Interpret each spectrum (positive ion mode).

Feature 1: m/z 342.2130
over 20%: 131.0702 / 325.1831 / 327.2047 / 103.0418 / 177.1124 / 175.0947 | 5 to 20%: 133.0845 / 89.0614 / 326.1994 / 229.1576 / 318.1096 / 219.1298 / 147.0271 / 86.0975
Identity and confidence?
Fragments with one fitting formula: 131.0702 C6H11O3+. It comes off at 3.1 min.

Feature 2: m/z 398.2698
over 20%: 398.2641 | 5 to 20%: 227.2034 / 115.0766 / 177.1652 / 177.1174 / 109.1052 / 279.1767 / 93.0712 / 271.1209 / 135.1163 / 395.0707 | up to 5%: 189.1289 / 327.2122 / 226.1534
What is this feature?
Tentative composition C25H36NO3+. A better scan would help confirm this. It comes off at 7.2 min.

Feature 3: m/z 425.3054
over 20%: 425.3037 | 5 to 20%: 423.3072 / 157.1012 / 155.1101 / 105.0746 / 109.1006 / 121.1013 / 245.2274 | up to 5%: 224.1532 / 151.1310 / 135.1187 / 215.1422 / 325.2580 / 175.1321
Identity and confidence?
Tentative composition C28H41O3+. It comes off at 7.3 min.

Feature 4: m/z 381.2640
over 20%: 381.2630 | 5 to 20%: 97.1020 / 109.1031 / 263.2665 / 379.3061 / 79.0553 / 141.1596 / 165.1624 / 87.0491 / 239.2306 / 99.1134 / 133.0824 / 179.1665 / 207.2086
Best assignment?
Tentative composition C22H37O5+. It comes off at 7.8 min.

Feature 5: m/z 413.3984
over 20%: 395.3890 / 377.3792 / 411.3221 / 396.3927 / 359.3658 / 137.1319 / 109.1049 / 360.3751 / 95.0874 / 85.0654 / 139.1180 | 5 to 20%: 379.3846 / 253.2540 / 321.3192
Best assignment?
Composition C26H53O3+; not identified further. A better scan would help confirm this. It comes off at 8.5 min.

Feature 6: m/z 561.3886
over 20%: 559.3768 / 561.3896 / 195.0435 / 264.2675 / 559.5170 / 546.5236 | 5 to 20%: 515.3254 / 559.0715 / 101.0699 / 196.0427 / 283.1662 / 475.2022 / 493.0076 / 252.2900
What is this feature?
No confident match or formula. It comes off at 10.0 min.

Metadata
Species: Homo sapiens
Acquired on: maXis
Study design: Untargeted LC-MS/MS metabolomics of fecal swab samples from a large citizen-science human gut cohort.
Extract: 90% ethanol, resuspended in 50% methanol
Material: feces
Clinical group: unhealthy (not otherwise specified)
Data set: AmericanGut3K dataset
